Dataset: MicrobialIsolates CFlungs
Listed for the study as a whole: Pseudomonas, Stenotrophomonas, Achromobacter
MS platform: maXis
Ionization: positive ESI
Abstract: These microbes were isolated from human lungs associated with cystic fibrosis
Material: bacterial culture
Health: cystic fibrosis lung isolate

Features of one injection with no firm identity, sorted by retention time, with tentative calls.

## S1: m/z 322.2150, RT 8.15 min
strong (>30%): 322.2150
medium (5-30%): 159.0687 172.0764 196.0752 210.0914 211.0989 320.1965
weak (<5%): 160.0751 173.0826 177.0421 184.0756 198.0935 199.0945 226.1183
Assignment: [M+Na]+ of C20H29NO; a weak lead is 2-Undecyl-4(1H)-quinolinone, CCCCCCCCCCCc1cc(=O)c2ccccc2[nH]1 or something close to it.
Possible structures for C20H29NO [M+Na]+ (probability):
  2-Undecyl-4(1H)-quinolinone, CCCCCCCCCCCc1cc(=O)c2ccccc2[nH]1 (0.57)
  none of these (0.43)
Peak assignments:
  m/z 322.2150 precursor
  m/z 226.1183 C13H17NNaO+
  m/z 196.0752 C11H11NNaO+
  m/z 172.0764 C11H10NO+

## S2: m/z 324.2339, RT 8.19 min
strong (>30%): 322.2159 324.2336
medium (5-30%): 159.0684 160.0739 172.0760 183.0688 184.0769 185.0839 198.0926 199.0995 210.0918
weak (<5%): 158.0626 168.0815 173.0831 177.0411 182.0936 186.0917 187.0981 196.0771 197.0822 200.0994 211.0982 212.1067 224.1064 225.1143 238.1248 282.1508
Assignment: Ranked ion formulas (unconfirmed): C22H30NO+ 0.74. Top candidate: [M+H]+ of C22H29NO. If C22H30NO+: main product ions: 238.1248 C16H16NO+, 224.1064 C15H14NO+, 212.1067 C14H14NO+, 210.0918 C14H12NO+, 198.0926 C13H12NO+, 196.0771 C13H10NO+, 186.0917 C12H12NO+, 184.0769 C12H10NO+, 172.0760 C11H10NO+, 168.0815 C12H10N+. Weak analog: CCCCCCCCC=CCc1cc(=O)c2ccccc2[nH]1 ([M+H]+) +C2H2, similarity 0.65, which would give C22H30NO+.

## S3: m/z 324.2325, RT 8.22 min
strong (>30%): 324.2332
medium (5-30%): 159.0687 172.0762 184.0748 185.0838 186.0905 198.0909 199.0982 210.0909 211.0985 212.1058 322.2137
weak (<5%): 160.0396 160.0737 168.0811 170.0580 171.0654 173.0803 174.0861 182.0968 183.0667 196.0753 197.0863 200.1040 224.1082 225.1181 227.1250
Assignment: Ranked ion formulas (unconfirmed): C22H30NO+ 0.84. Top candidate: [M+H]+ of C22H29NO. If C22H30NO+: fragment formulas: 224.1082 C15H14NO+, 212.1058 C14H14NO+, 210.0909 C14H12NO+, 198.0909 C13H12NO+, 196.0753 C13H10NO+, 186.0905 C12H12NO+, 184.0748 C12H10NO+, 182.0968 C13H12N+, 172.0762 C11H10NO+, 168.0811 C12H10N+. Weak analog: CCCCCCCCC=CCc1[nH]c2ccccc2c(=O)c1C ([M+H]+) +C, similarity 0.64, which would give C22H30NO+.

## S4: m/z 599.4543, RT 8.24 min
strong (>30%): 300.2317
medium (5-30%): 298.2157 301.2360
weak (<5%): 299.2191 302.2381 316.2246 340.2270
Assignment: Best ion formula, uncertain: C40H59N2O2+.
Peak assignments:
  m/z 300.2317 C20H30NO+
  m/z 298.2157 C20H28NO+

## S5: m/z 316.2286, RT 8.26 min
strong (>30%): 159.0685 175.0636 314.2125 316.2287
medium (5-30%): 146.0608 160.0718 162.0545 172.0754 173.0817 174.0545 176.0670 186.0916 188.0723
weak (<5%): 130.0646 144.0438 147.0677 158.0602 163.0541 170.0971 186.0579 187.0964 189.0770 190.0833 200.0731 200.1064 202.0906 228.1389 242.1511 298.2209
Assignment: Ion C20H30NO2+, likely [M+H]+ of C20H29NO2; structure open.
Possible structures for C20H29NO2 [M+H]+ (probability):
  1-hydroxy-2-undecylquinolin-4-one, CCCCCCCCCCCc1cc(=O)c2ccccc2n1O (0.46)
  3-hydroxy-2-undecyl-1H-quinolin-4-one, CCCCCCCCCCCc1[nH]c2ccccc2c(=O)c1O (0.06)
  2-decyl-1-hydroxy-3-methylquinolin-4-one, CCCCCCCCCCc1c(C)c(=O)c2ccccc2n1O (0.04)
  none of these (0.44)
Peak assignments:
  m/z 316.2287 precursor
  m/z 188.0723 C11H10NO2+
  m/z 186.0916 C12H12NO+
  m/z 174.0545 C10H8NO2+
  m/z 172.0754 C11H10NO+
  m/z 162.0545 C9H8NO2+
  m/z 158.0602 C10H8NO+
  m/z 146.0608 C9H8NO+

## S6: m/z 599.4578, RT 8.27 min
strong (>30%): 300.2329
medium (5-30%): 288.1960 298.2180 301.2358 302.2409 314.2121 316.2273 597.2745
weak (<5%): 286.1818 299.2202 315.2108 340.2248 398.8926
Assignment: Best ion formula, uncertain: C40H59N2O2+.
Peak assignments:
  m/z 340.2248 C22H30NO2+
  m/z 316.2273 C20H30NO2+
  m/z 314.2121 C20H28NO2+
  m/z 300.2329 C20H30NO+
  m/z 298.2180 C20H28NO+
  m/z 288.1960 C18H26NO2+

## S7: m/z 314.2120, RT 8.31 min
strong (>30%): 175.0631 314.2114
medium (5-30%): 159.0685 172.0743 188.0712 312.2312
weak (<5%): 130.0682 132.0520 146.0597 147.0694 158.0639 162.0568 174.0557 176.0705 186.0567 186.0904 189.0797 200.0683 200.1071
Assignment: Ion C20H28NO2+, likely [M+H]+ of C20H27NO2; structure open.
Possible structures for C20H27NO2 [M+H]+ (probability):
  1-hydroxy-2-[(Z)-undec-4-enyl]quinolin-4-one, CCCCCCC=CCCCc1cc(=O)c2ccccc2n1O (0.27)
  1-methoxy-3-methyl-2-[(E)-non-2-enyl]quinolin-4-one, CCCCCCC=CCc1c(C)c(=O)c2ccccc2n1OC (0.04)
  none of these (0.69)
Peak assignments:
  m/z 314.2114 precursor
  m/z 200.1071 C13H14NO+
  m/z 188.0712 C11H10NO2+
  m/z 186.0904 C12H12NO+
  m/z 186.0567 C11H8NO2+
  m/z 176.0705 C10H10NO2+
  m/z 174.0557 C10H8NO2+
  m/z 172.0743 C11H10NO+
  m/z 162.0568 C9H8NO2+
  m/z 146.0597 C9H8NO+

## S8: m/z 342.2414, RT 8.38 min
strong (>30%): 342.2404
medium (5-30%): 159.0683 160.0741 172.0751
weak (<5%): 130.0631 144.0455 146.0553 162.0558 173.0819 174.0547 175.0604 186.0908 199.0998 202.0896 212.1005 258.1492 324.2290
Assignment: Best ion formula, uncertain: C22H32NO2+.
Peak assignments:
  m/z 342.2404 precursor
  m/z 324.2290 C22H30NO+
  m/z 258.1492 C16H20NO2+
  m/z 186.0908 C12H12NO+
  m/z 174.0547 C10H8NO2+
  m/z 172.0751 C11H10NO+
  m/z 162.0558 C9H8NO2+
  m/z 144.0455 C9H6NO+

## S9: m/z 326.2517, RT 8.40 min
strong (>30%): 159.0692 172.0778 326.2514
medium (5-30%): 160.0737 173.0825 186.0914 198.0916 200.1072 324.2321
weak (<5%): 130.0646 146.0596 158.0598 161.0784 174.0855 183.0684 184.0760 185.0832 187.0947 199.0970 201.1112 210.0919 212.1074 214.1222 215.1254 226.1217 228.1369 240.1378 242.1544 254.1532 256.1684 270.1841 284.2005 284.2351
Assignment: Ion C22H32NO+, likely [M+H]+ of C22H31NO; structure open.

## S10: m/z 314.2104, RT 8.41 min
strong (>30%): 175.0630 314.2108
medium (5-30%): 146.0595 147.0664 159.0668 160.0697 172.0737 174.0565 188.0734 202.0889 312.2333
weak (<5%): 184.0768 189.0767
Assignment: Ion C20H28NO2+, likely [M+H]+ of C20H27NO2; structure open. Likely class: Quinolines and derivatives.
Possible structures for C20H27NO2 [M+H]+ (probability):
  1-hydroxy-2-[(Z)-undec-4-enyl]quinolin-4-one, CCCCCCC=CCCCc1cc(=O)c2ccccc2n1O (0.27)
  1-methoxy-3-methyl-2-[(E)-non-2-enyl]quinolin-4-one, CCCCCCC=CCc1c(C)c(=O)c2ccccc2n1OC (0.04)
  none of these (0.69)
Peak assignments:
  m/z 314.2108 precursor
  m/z 184.0768 C12H10NO+
  m/z 174.0565 C10H8NO2+
  m/z 146.0595 C9H8NO+

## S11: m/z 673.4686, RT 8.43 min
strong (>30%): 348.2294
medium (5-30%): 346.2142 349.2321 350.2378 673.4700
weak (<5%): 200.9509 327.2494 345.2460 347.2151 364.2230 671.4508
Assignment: Ion C44H62N2NaO2+, likely [2M+Na]+ of C22H31NO; structure open. Another ion of the same compound would help confirm this.

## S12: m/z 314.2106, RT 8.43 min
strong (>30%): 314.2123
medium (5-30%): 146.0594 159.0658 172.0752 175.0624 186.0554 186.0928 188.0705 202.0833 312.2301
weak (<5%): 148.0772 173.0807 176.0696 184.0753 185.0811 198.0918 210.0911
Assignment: Ion C20H28NO2+, likely [M+H]+ of C20H27NO2; structure open.
Possible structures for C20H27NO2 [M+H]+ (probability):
  1-hydroxy-2-[(Z)-undec-4-enyl]quinolin-4-one, CCCCCCC=CCCCc1cc(=O)c2ccccc2n1O (0.27)
  1-methoxy-3-methyl-2-[(E)-non-2-enyl]quinolin-4-one, CCCCCCC=CCc1c(C)c(=O)c2ccccc2n1OC (0.04)
  none of these (0.69)
Peak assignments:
  m/z 314.2123 precursor
  m/z 198.0918 C13H12NO+
  m/z 188.0705 C11H10NO2+
  m/z 186.0928 C12H12NO+
  m/z 186.0554 C11H8NO2+
  m/z 184.0753 C12H10NO+
  m/z 176.0696 C10H10NO2+
  m/z 172.0752 C11H10NO+
  m/z 148.0772 C9H10NO+
  m/z 146.0594 C9H8NO+

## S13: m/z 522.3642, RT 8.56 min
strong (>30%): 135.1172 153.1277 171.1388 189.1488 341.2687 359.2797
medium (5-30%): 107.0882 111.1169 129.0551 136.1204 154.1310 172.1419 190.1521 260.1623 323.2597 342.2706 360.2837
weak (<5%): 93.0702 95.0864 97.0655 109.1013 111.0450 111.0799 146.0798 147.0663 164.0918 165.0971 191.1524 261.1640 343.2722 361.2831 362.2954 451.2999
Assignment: Ion C26H52NO9+, likely [M+NH4]+ of C26H48O9; structure open.
Possible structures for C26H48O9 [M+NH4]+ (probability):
  Rha-C10-C10, CCCCCCCC(CC(=O)O)OC(=O)CC(CCCCCCC)OC1OC(C)C(O)C(O)C1O (0.30)
  none of these (0.70)
Peak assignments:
  m/z 359.2797 C20H39O5+
  m/z 341.2687 C20H37O4+
  m/z 189.1488 C10H21O3+
  m/z 171.1388 C10H19O2+
  m/z 164.0918 C6H14NO4+
  m/z 153.1277 C10H17O+
  m/z 135.1172 C10H15+
  m/z 129.0551 C6H9O3+
  m/z 111.1169 C8H15+

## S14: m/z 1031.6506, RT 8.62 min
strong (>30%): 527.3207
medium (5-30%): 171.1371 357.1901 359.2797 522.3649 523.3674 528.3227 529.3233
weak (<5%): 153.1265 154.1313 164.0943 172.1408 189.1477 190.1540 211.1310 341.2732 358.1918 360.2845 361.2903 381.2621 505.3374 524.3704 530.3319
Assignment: Best ion formula, uncertain: C52H96NaO18+. Much of the strong signal is not assigned to this ion.

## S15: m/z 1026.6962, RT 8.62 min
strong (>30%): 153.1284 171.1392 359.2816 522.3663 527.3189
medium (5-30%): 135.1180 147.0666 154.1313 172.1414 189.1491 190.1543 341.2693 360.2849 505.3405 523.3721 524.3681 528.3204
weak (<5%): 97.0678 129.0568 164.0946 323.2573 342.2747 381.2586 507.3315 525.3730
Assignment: Best ion formula, uncertain: C52H100NO18+. Another ion of the same compound would help confirm this.
Peak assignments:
  m/z 505.3405 C26H49O9+
  m/z 359.2816 C20H39O5+
  m/z 341.2693 C20H37O4+
  m/z 189.1491 C10H21O3+
  m/z 171.1392 C10H19O2+
  m/z 153.1284 C10H17O+
  m/z 147.0666 C6H11O4+
  m/z 135.1180 C10H15+

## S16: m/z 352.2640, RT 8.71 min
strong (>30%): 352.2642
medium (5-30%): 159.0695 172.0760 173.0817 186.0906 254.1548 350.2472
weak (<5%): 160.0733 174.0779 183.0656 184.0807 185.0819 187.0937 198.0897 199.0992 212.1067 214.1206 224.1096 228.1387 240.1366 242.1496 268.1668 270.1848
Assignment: [M+H]+ of C24H33NO; a weak lead is 2-pentadeca-6,9-dienyl-1H-quinolin-4-one, CCCCCC=CCC=CCCCCCc1cc(=O)c2ccccc2[nH]1 or something close to it. Likely class: Quinolines and derivatives.
Possible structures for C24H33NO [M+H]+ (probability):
  2-pentadeca-6,9-dienyl-1H-quinolin-4-one, CCCCCC=CCC=CCCCCCc1cc(=O)c2ccccc2[nH]1 (0.56)
  none of these (0.44)
Peak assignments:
  m/z 352.2642 precursor
  m/z 270.1848 C18H24NO+
  m/z 268.1668 C18H22NO+
  m/z 254.1548 C17H20NO+
  m/z 240.1366 C16H18NO+
  m/z 228.1387 C15H18NO+
  m/z 224.1096 C15H14NO+
  m/z 214.1206 C14H16NO+
  m/z 212.1067 C14H14NO+
  m/z 198.0897 C13H12NO+
  m/z 186.0906 C12H12NO+
  m/z 172.0760 C11H10NO+
